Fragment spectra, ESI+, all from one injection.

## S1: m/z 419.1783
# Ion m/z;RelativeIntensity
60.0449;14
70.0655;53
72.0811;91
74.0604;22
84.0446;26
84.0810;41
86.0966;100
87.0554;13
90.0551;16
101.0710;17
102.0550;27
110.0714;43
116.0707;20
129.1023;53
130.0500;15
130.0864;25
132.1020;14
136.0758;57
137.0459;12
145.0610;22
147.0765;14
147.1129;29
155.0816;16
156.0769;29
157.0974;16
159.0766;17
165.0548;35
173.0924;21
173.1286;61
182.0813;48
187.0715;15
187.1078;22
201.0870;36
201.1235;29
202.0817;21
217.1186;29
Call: Small ions: 159.0766 C6H11N2O3+, 147.1129 C6H15N2O2+, 147.0765 C5H11N2O3+, 145.0610 C5H9N2O3+, 130.0500 C5H8NO3+, 116.0707 C5H10NO2+, 102.0550 C4H8NO2+, 101.0710 C4H9N2O+, 90.0551 C3H8NO2+, 87.0554 C3H7N2O+, 86.0966 C5H12N+, 84.0810 C5H10N+, 84.0446 C4H6NO+, 74.0604 C3H8NO+, 72.0811 C4H10N+, 70.0655 C4H8N+, 60.0449 C2H6NO+. Formula: undetermined. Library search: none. tR 0.4 min.

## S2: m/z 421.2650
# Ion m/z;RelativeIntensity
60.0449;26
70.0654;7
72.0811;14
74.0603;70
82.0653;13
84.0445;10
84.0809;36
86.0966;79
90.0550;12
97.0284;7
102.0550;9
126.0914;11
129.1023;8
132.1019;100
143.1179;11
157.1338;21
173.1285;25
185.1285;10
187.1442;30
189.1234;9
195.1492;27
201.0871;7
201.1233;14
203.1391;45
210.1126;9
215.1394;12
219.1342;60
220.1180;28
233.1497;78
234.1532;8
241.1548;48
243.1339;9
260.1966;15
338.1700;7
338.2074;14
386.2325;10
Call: Small ions: 102.0550 C4H8NO2+, 90.0550 C3H8NO2+, 86.0966 C5H12N+, 84.0809 C5H10N+, 84.0445 C4H6NO+, 82.0653 C5H8N+, 74.0603 C3H8NO+, 72.0811 C4H10N+, 70.0654 C4H8N+, 60.0449 C2H6NO+. Formula candidates: C18H37N4O7+, score 0.18. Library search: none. tR 0.6 min.

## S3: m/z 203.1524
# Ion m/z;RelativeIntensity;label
60.0448;4;C2H6NO+
70.0655;61;C4H8N+
71.0606;9;C3H7N2+
72.0811;18;C4H10N+
84.0445;9;C4H6NO+
84.0809;43;C5H10N+
85.0285;18;C4H5O2+
86.0965;100;C5H12N+
87.0998;6;
88.0870;30;C3H10N3+
100.0757;12;C5H10NO+
114.0914;10;C6H12NO+ loss of C2H7N3O
115.0867;7;C5H11N2O+ loss of C3H8N2O
116.0706;49;C5H10NO2+ loss of C3H9N3
124.0393;4;
129.1022;30;C6H13N2O+ loss of C2H6N2O
130.0499;7;
130.0863;16;C6H12NO2+ loss of C2H7N3
133.0608;5;
133.0971;6;C5H13N2O2+ loss of C3H6N2
138.0550;5;
147.1128;8;C6H15N2O2+ loss of C2H4N2
158.0927;6;C6H12N3O2+ loss of C2H7N
158.1289;23;C7H16N3O+ loss of CH3NO
170.0448;9;
172.1080;9;C7H14N3O2+ loss of CH5N
185.1648;4;
187.0714;6;
187.1073;5;
203.1511;69;precursor
Call: C8H19N4O2+; most likely C8H18N4O2 as [M+H]+. No structure assigned. tR 0.3 min.

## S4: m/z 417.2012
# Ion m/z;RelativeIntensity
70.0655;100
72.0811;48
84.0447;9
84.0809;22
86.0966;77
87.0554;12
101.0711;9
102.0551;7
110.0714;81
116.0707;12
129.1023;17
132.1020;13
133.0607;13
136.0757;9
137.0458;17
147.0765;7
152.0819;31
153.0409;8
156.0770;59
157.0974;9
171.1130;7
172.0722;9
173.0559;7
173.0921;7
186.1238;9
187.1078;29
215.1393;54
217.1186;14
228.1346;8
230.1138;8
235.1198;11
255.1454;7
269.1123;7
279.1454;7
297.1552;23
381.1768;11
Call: Small ions: 173.0921 C7H13N2O3+, 147.0765 C5H11N2O3+, 116.0707 C5H10NO2+, 102.0551 C4H8NO2+, 101.0711 C4H9N2O+, 87.0554 C3H7N2O+, 86.0966 C5H12N+, 84.0809 C5H10N+, 84.0447 C4H6NO+, 72.0811 C4H10N+, 70.0655 C4H8N+. Formula: undetermined. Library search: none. tR 0.4 min.

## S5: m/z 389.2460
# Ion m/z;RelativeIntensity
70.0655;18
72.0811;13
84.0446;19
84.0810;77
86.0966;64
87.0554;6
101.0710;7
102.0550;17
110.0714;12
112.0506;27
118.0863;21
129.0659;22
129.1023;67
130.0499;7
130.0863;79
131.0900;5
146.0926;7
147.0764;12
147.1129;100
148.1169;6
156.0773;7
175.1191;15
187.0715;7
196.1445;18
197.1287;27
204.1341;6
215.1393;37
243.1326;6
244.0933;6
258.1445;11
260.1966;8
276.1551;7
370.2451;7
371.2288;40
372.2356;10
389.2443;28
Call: Small ions: 147.1129 C6H15N2O2+, 147.0764 C5H11N2O3+, 130.0499 C5H8NO3+, 129.0659 C5H9N2O2+, 118.0863 C5H12NO2+, 102.0550 C4H8NO2+, 101.0710 C4H9N2O+, 87.0554 C3H7N2O+, 86.0966 C5H12N+, 84.0810 C5H10N+, 84.0446 C4H6NO+, 72.0811 C4H10N+, 70.0655 C4H8N+. Formula: undetermined. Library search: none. tR 0.3 min.

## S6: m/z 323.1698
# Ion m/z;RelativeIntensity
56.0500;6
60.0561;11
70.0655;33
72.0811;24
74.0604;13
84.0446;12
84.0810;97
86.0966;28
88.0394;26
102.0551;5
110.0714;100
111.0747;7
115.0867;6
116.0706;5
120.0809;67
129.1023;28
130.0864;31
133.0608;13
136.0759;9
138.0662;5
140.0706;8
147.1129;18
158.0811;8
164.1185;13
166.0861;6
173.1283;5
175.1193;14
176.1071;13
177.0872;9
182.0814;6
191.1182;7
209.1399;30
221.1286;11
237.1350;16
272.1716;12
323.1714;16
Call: Small ions: 147.1129 C6H15N2O2+, 115.0867 C5H11N2O+, 88.0394 C3H6NO2+, 86.0966 C5H12N+, 84.0810 C5H10N+, 84.0446 C4H6NO+, 74.0604 C3H8NO+, 72.0811 C4H10N+, 70.0655 C4H8N+, 56.0500 C3H6N+. Formula: undetermined. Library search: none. tR 0.6 min.

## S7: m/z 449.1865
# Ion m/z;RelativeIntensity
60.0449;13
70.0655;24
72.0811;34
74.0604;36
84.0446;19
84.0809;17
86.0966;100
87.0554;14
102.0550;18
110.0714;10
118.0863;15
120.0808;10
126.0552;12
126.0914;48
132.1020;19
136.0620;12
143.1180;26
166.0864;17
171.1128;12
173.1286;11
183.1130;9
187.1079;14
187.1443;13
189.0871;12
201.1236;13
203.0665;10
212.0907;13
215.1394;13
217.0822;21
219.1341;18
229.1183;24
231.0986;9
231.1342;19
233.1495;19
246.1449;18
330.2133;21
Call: Small ions: 126.0552 C6H8NO2+, 118.0863 C5H12NO2+, 102.0550 C4H8NO2+, 87.0554 C3H7N2O+, 86.0966 C5H12N+, 84.0809 C5H10N+, 84.0446 C4H6NO+, 74.0604 C3H8NO+, 72.0811 C4H10N+, 70.0655 C4H8N+, 60.0449 C2H6NO+. Formula candidates: C17H29N4O10+, score 0.11. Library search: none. tR 0.6 min.

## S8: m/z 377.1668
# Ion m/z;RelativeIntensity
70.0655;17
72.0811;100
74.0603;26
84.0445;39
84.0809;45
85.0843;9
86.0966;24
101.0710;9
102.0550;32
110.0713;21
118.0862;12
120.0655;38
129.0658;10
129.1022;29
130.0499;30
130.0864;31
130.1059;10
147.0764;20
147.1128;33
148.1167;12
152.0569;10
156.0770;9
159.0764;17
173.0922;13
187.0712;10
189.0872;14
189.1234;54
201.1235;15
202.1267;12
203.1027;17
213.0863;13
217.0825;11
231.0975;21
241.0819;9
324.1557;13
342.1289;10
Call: Small ions: 159.0764 C6H11N2O3+, 147.1128 C6H15N2O2+, 147.0764 C5H11N2O3+, 130.0499 C5H8NO3+, 129.0658 C5H9N2O2+, 118.0862 C5H12NO2+, 102.0550 C4H8NO2+, 101.0710 C4H9N2O+, 86.0966 C5H12N+, 84.0809 C5H10N+, 84.0445 C4H6NO+, 74.0603 C3H8NO+, 72.0811 C4H10N+, 70.0655 C4H8N+. Formula candidates: C14H25N4O8+, score 0.27. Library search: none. tR 0.4 min.

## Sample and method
Organism: Mus musculus
Mass spectrometer: Q Exactive
Preparation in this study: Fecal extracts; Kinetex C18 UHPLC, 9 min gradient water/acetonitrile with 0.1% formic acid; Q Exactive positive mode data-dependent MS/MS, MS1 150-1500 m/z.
Method: C18 UHPLC, Q Exactive, positive mode
Material: feces
Strain: C57BL/6N
Dataset: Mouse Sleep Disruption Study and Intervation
Keywords: Sleep Disruption
